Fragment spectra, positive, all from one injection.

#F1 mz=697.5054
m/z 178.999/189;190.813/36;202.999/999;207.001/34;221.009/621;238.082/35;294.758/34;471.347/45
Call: Formula candidates: C43H69O7+, score 0.68. The first would be C43H68O7 as [M+H]+. tR 750 s.

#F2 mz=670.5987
m/z 84.045/260 "C4H6NO+";96.045/30;97.029/82 "C5H5O2+";114.055/206 "C5H8NO2+";126.055/999 "C6H8NO2+";156.066/513 "C7H10NO3+";174.076/780 "C7H12NO4+"
Call: Best ion formula, uncertain: C40H80NO6+. A better scan would help confirm this. Estimated probability 0.87. tR 727 s.

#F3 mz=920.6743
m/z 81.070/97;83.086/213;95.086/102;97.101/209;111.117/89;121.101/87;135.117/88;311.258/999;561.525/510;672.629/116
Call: Fragments with one fitting formula: 135.117 C10H15+, 111.117 C8H15+, 97.101 C7H13+, 95.086 C7H11+, 83.086 C6H11+, 81.070 C6H9+. tR 644 s.

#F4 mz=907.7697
m/z 83.086/58 "C6H11+";95.086/118 "C7H11+";109.101/110 "C8H13+";222.099/48;352.709/55;484.829/56;536.305/58;603.534/99;625.515/155 "C39H70NaO4+";907.772/999 "C57H104NaO6+ precursor"
Call: Best ion formula, uncertain: C57H104NaO6+. tR 817 s.

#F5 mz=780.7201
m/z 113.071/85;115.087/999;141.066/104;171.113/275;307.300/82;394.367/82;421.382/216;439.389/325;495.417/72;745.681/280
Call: Precursor loses H2O + NH3 to 745.681. Fragments with one fitting formula: 141.066 C6H9N2O2+, 115.087 C5H11N2O+, 113.071 C5H9N2O+. tR 639 s.

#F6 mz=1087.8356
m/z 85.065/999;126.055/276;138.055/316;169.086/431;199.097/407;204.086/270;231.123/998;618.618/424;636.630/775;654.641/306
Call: Fragments with one fitting formula: 126.055 C6H8NO2+, 85.065 C5H9O+. tR 666 s.

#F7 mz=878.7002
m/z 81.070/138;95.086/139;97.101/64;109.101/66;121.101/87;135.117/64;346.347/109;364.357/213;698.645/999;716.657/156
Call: Fragments with one fitting formula: 135.117 C10H15+, 109.101 C8H13+, 97.101 C7H13+, 95.086 C7H11+, 81.070 C6H9+. tR 771 s.

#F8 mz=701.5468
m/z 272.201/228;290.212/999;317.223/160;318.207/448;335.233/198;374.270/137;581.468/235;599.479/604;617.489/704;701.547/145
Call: Formula candidates: C42H73N2O6+, score 0.84. The first would be C42H72N2O6 as [M+H]+. Assuming C42H73N2O6+: fragments: 617.489 C37H65N2O5+, 599.479 C37H63N2O4+, 581.468 C37H61N2O3+, 374.270 C23H36NO3+, 335.233 C19H31N2O3+, 318.207 C19H28NO3+, 317.223 C19H29N2O2+, 290.212 C18H28NO2+, 272.201 C18H26NO+. tR 652 s.

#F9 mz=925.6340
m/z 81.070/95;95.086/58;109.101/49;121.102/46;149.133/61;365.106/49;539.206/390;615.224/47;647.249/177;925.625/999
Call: Fragments with one fitting formula: 149.133 C11H17+, 109.101 C8H13+, 95.086 C7H11+, 81.070 C6H9+. tR 644 s.

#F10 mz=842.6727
m/z 81.070/126 "C6H9+";95.086/98 "C7H11+";121.101/67;262.253/370 "C18H32N+";280.264/332 "C18H34NO+";298.274/141 "C18H36NO2+";644.596/165;662.496/67;662.609/999 "C42H80NO4+ (C6H12O6 lost)";680.621/266 "C42H82NO5+ (C6H10O5 lost)"
Call: Tentatively the lipid HexCer 42:2;O4 (C48H91NO10, [M+H]+). Estimated probability 0.70. tR 703 s.

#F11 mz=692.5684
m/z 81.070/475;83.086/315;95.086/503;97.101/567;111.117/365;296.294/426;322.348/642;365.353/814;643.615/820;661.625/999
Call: Fragments with one fitting formula: 111.117 C8H15+, 97.101 C7H13+, 95.086 C7H11+, 83.086 C6H11+, 81.070 C6H9+. tR 736 s.

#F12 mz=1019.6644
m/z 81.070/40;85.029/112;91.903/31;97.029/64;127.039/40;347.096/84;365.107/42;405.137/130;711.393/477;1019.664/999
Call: Fragments with one fitting formula: 127.039 C6H7O3+, 97.029 C5H5O2+, 85.029 C4H5O2+, 81.070 C6H9+. tR 664 s.

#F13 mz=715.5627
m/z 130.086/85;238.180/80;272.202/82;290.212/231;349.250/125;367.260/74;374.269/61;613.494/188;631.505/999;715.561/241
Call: Formula candidates: C43H75N2O6+, score 0.53. The first would be C43H74N2O6 as [M+H]+. Assuming C43H75N2O6+: main product ions: 631.505 C38H67N2O5+, 613.494 C38H65N2O4+, 374.269 C23H36NO3+, 367.260 C20H35N2O4+, 349.250 C20H33N2O3+, 290.212 C18H28NO2+, 272.202 C18H26NO+, 238.180 C14H24NO2+, 130.086 C6H12NO2+. tR 685 s.

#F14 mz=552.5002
m/z 81.070/89 "C6H9+";95.085/124 "C7H11+";112.076/465 "C6H10NO+";113.060/79 "C6H9O2+";130.086/102 "C6H12NO2+";256.264/124 "C16H34NO+";278.248/190 "C18H32NO+";296.259/415 "C18H34NO2+";324.290/137 "C20H38NO2+";552.499/999 "C34H66NO4+ precursor"
Call: Tentatively the lipid Cer 34:1;O4 (C34H67NO5, [M+H-H2O]+). Estimated probability 0.58. tR 632 s.

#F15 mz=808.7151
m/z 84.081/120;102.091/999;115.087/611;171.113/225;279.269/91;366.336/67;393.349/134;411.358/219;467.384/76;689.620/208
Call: Fragments with one fitting formula: 171.113 C8H15N2O2+, 115.087 C5H11N2O+, 102.091 C5H12NO+, 84.081 C5H10N+. tR 724 s.

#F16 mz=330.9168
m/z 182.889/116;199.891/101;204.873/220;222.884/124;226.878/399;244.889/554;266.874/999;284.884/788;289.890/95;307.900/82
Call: Reads as inorganic or metal-containing ion. Estimated probability 0.80. tR 826 s.

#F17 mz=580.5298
m/z 84.045/96 "C4H6NO+";95.085/74 "C7H11+";110.060/77 "C6H8NO+";112.076/400 "C6H10NO+";113.060/78 "C6H9O2+";278.248/188 "C18H32NO+";284.295/148 "C18H38NO+";296.258/480 "C18H34NO2+";562.515/82;580.530/999 "C36H70NO4+ precursor"
Call: Tentatively the lipid Cer 36:2;O3 (C36H69NO4, [M+H]+). Estimated probability 0.51. tR 679 s.

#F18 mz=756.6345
m/z 81.070/61 "C6H9+";83.086/53 "C6H11+";91.904/44;95.085/79 "C7H11+";266.284/203 "C18H36N+";284.295/354 "C18H38NO+";302.306/65 "C18H40NO2+";558.561/48 "C38H72NO+ (C6H14O7 lost)";576.572/999 "C38H74NO2+ (C6H12O6 lost)";594.582/272 "C38H76NO3+ (C6H10O5 lost)"
Call: Probably HexCer 38:1;O2, C44H85NO8, as [M+H]+. Estimated probability 0.77. tR 687 s.

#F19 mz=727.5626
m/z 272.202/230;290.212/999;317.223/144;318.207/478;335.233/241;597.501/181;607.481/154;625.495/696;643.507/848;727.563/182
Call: Formula candidates: C44H75N2O6+, score 0.15. tR 654 s.

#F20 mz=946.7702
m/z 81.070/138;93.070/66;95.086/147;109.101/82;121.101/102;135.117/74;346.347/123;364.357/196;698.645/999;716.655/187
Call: Fragments with one fitting formula: 135.117 C10H15+, 109.101 C8H13+, 95.086 C7H11+, 93.070 C7H9+, 81.070 C6H9+. tR 660 s.

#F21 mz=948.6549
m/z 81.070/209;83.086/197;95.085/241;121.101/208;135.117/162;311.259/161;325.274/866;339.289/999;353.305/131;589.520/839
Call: Fragments with one fitting formula: 135.117 C10H15+, 95.085 C7H11+, 83.086 C6H11+, 81.070 C6H9+. tR 640 s.

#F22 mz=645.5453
m/z 81.070/500 "C6H9+";83.086/169 "C6H11+";93.070/180 "C7H9+";95.086/454 "C7H11+";107.086/169 "C8H11+";109.101/242 "C8H13+";121.101/199;135.117/168 "C10H15+";627.534/334 "C41H71O4+ (H2O lost)";645.546/999 "C41H73O5+ precursor"
Call: Best ion formula, uncertain: C41H73O5+. Estimated probability 0.86. tR 630 s.

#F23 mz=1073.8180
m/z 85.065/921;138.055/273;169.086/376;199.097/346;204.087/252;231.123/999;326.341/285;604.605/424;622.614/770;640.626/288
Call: Fragments with one fitting formula: 85.065 C5H9O+. tR 648 s.

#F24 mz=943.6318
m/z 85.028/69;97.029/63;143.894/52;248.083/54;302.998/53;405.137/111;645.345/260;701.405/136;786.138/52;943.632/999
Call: Fragments with one fitting formula: 97.029 C5H5O2+, 85.028 C4H5O2+. tR 695 s.

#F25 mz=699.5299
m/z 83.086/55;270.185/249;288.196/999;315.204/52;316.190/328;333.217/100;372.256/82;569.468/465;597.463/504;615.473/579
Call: Fragments with one fitting formula: 83.086 C6H11+. Formula candidates: C42H71N2O6+, score 0.11. tR 647 s.

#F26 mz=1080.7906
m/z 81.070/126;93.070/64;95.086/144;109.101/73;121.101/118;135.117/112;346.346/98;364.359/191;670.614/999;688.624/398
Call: Fragments with one fitting formula: 135.117 C10H15+, 109.101 C8H13+, 95.086 C7H11+, 93.070 C7H9+, 81.070 C6H9+. tR 729 s.

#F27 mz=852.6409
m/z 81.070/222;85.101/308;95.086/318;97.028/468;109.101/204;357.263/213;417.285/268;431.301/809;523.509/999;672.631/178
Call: Fragments with one fitting formula: 109.101 C8H13+, 97.028 C5H5O2+, 95.086 C7H11+, 85.101 C6H13+, 81.070 C6H9+. tR 638 s.

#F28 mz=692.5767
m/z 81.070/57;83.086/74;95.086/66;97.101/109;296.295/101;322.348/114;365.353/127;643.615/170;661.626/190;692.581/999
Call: Fragments with one fitting formula: 97.101 C7H13+, 95.086 C7H11+, 83.086 C6H11+, 81.070 C6H9+. tR 733 s.

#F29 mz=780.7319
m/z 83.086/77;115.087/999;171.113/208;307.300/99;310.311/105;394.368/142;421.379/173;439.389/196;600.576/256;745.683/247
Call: Fragments with one fitting formula: 115.087 C5H11N2O+, 83.086 C6H11+. tR 642 s.

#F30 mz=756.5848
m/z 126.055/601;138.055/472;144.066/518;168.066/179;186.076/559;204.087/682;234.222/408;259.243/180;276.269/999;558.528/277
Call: Fragments with one fitting formula: 168.066 C8H10NO3+, 144.066 C6H10NO3+, 138.055 C7H8NO2+, 126.055 C6H8NO2+. tR 634 s.

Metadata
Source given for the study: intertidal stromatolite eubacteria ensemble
Mass spectrometer: Q Exactive
Preparation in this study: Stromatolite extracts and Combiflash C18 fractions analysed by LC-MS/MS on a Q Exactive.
Sample: setting: intertidal pool
Project: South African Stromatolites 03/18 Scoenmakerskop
